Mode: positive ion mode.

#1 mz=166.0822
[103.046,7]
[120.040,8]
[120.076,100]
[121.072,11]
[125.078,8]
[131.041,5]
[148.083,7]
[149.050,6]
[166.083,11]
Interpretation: Losses from the precursor: CH2O2 to 120.076. Candidate ion formulas, none certain: C4H12N3O4+ 0.60. The first would be C4H11N3O4 as [M+H]+. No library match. Elutes at 8.5 min.

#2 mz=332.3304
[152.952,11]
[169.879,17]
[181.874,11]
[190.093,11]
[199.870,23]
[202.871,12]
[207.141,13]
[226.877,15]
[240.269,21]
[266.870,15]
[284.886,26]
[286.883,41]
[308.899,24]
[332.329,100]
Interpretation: Best ion formula, uncertain: C23H42N+. Much of the strong signal is not assigned to this ion. Elutes at 10.0 min.

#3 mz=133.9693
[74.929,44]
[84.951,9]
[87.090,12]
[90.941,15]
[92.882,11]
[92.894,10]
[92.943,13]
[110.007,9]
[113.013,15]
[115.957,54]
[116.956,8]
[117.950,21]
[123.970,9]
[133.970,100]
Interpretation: Likely inorganic or metal-containing ion. A better scan would help confirm this. Elutes at 10.1 min.

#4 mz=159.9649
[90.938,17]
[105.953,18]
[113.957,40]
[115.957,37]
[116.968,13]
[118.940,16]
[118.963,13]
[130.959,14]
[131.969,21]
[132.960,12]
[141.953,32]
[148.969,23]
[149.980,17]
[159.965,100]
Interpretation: Likely inorganic or metal-containing ion. A better scan would help confirm this. Elutes at 10.1 min.

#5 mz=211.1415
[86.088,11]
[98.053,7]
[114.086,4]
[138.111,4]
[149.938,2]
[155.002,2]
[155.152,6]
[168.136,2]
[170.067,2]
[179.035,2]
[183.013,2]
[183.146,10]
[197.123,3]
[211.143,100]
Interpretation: Losses from the precursor: CO to 183.146, HNCO to 168.136. Formula: undetermined. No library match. Elutes at 11.3 min.

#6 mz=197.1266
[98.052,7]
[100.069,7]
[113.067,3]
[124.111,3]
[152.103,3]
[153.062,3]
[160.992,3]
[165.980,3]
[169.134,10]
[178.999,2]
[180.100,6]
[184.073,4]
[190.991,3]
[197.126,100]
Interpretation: Losses from the precursor: NH3 to 180.100. Formula: undetermined. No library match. Elutes at 11.3 min.

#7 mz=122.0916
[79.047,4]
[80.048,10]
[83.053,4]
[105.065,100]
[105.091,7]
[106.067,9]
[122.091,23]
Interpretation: Best ion formula, uncertain: C3H12N3O2+. A better scan would help confirm this. Elutes at 11.9 min.
Peak formulas, by exact mass: m/z 105.065 C3H9N2O2+ (loss of NH3) | m/z 122.091 precursor

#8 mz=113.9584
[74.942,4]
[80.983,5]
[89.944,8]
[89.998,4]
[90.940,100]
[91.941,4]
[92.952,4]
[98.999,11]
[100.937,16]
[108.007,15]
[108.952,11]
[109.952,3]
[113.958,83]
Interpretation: Likely inorganic or metal-containing ion. A better scan would help confirm this. Elutes at 12.2 min.

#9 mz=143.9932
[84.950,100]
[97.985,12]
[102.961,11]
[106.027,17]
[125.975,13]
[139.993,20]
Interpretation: Likely inorganic or metal-containing ion. A better scan would help confirm this. Elutes at 12.4 min.

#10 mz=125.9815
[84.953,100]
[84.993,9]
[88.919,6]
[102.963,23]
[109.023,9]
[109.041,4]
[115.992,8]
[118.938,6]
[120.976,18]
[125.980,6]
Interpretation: Likely inorganic or metal-containing ion. Elutes at 12.4 min.

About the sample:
Source given for the study: Homo sapiens
MS platform: maXis
Sample metadata: extract: SPE, 100% methanol elution; material: culture supernatant; setting: aerobic; method: C18 reverse phase, positive ESI, maXis Impact HD; strain: Eubacterium infirmum F0142; medium: tryptic soy broth
Study: HMP cultures full set
Tags: bacteria, cultures, gut
MassIVE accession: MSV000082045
